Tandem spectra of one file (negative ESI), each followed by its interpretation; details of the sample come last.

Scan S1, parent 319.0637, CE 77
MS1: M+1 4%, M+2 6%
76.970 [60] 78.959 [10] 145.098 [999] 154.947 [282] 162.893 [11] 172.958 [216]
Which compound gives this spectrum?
Tentative formulas, best first: C10H16N4O4PS- 0.17. Observed at 8.8 min.

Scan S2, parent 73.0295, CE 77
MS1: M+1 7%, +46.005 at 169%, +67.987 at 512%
44.998 [34](CHO2- loss of C2H4) 70.574 [12] 73.030 [999](precursor)
Best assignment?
The ion is C3H5O2-. A better scan would help confirm this. Observed at 8.8 min.
Chance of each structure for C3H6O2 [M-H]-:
- propionate, CCC(=O)O (7%)
- Hydroxyacetone, CC(=O)CO (3%)
- other (90%)

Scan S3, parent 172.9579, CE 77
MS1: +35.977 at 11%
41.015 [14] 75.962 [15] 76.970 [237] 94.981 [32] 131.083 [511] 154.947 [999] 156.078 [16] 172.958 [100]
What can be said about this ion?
Neutral losses: H2O to 154.947. Observed at 8.7 min.

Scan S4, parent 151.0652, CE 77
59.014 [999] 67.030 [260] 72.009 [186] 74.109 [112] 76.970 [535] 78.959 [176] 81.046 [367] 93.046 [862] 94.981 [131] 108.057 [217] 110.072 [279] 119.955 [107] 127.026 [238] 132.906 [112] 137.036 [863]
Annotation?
Fragments with one fitting formula: 72.009 C2H2NO2-. The spectrum may be mixed. Observed at 8.8 min.

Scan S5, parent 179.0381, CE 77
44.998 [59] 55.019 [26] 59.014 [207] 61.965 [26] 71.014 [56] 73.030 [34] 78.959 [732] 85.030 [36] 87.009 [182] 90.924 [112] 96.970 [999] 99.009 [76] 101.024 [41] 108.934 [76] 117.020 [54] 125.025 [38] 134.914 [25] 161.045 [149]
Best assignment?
Fragments with one fitting formula: 117.020 C4H5O4-, 87.009 C3H3O3-, 71.014 C3H3O2-, 59.014 C2H3O2-. The spectrum may be mixed. Observed at 8.7 min.

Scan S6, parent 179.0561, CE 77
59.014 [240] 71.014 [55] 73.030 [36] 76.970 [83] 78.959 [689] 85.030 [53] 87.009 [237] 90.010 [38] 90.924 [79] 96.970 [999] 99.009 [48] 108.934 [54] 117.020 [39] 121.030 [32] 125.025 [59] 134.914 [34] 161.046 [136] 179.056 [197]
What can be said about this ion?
The ion is C6H11O6-. Much of the strong signal is not assigned to this ion. The spectrum may be mixed. Observed at 9.1 min.

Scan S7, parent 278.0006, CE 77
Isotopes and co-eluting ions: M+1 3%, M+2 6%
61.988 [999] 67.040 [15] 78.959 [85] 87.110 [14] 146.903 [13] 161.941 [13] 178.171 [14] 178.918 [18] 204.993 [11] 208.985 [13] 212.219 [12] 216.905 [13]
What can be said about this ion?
Tentative formulas, best first: C7H9N3O5PS- 0.38. Observed at 8.8 min.

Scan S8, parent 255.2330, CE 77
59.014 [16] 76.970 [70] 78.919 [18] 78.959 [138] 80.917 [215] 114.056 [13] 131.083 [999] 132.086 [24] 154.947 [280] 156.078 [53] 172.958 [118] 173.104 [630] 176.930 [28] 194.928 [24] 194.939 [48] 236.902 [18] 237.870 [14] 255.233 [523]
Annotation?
Tentative composition C16H31O2-. Much of the strong signal is not assigned to this ion. The spectrum may be mixed. Observed at 8.8 min.

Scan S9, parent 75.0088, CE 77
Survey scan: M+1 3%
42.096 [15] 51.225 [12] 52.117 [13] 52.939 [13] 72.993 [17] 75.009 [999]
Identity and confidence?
The ion is C2H3O3-. A better scan would help confirm this. Observed at 8.7 min.

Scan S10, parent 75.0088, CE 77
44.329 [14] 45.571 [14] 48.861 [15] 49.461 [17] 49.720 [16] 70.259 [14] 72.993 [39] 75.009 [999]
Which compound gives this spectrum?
The ion is C2H3O3-. A better scan would help confirm this. Observed at 8.8 min.

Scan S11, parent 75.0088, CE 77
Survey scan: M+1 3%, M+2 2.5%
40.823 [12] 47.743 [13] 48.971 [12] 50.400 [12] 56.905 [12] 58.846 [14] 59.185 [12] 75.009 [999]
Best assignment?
The ion is C2H3O3-. A better scan would help confirm this. Observed at 8.9 min.

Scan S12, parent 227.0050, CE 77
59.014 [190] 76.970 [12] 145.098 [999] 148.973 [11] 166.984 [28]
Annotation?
No annotation. The spectrum may be mixed. Observed at 8.9 min.

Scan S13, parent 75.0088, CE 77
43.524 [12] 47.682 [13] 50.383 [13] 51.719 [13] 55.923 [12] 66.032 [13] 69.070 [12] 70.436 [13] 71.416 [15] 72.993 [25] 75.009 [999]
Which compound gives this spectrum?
Likely formula C2H4O3 ([M-H]-, ion C2H3O3-). Observed at 9.1 min.

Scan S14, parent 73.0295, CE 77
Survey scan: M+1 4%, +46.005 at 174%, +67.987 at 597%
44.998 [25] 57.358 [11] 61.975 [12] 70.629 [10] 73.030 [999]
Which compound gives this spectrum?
The ion is C3H5O2-. A better scan would help confirm this. Observed at 8.8 min.

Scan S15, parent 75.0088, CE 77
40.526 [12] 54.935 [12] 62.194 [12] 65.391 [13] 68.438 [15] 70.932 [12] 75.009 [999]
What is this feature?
The ion is C2H3O3-. A better scan would help confirm this. Observed at 9.0 min.

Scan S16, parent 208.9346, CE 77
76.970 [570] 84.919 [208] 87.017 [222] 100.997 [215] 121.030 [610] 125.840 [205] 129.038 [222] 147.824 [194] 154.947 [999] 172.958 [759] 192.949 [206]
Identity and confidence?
Reads as inorganic or metal-containing ion. Observed at 9.0 min.

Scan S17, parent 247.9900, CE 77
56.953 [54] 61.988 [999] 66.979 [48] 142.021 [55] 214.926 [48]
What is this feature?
Tentative formulas, best first: C7H7ClN3O3S- 0.22; C6H7N3O4PS- 0.12. Observed at 9.0 min.

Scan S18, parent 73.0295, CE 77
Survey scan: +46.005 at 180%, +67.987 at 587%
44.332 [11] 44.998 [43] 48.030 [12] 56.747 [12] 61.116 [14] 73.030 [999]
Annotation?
The ion is C3H5O2-. A better scan would help confirm this. Observed at 9.0 min.

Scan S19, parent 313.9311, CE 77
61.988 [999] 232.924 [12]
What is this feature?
Reads as inorganic or metal-containing ion. Observed at 9.1 min.

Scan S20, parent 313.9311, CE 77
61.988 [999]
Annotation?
Reads as inorganic or metal-containing ion. A better scan would help confirm this. Observed at 9.0 min.

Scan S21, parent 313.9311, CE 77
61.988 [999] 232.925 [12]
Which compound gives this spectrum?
Reads as inorganic or metal-containing ion. Observed at 9.0 min.

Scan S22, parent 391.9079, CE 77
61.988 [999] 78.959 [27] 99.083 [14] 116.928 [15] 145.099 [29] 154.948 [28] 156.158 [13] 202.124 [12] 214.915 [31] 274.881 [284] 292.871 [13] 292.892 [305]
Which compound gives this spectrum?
Reads as inorganic or metal-containing ion. Observed at 9.1 min.

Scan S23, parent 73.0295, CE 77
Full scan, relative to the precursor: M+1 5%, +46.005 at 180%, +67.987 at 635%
44.998 [27](CHO2- loss of C2H4) 45.880 [11] 73.030 [999](precursor)
What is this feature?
The ion is C3H5O2-. A better scan would help confirm this. Observed at 9.1 min.
Chance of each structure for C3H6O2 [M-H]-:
- propionate, CCC(=O)O (9%)
- Hydroxyacetone, CC(=O)CO (5%)
- Methyl acetate, COC(C)=O (3%)
- other (83%)

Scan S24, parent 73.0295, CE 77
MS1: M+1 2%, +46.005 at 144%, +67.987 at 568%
44.998 [42](CHO2- loss of C2H4) 46.020 [10] 47.407 [11] 64.021 [9] 73.030 [999](precursor)
What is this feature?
The ion is C3H5O2-. Observed at 8.9 min.
Chance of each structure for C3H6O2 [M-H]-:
- propionate, CCC(=O)O (28%)
- other (72%)

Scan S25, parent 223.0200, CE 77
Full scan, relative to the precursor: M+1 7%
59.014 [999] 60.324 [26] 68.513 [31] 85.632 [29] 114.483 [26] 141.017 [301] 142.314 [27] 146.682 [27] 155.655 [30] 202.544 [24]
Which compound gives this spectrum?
Reads as salt cluster ion (C6H9O6Na2-). Observed at 9.1 min.

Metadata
Species: Mus musculus
MS platform: Thermo orbitrap exploris 240
Preparation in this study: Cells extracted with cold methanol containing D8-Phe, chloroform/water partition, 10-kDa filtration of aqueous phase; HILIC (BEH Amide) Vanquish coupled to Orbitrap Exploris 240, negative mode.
Time: 24 h
Treatment: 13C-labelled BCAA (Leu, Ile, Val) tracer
Material: differentiated brown adipocytes
Genotype: control (empty vector)
This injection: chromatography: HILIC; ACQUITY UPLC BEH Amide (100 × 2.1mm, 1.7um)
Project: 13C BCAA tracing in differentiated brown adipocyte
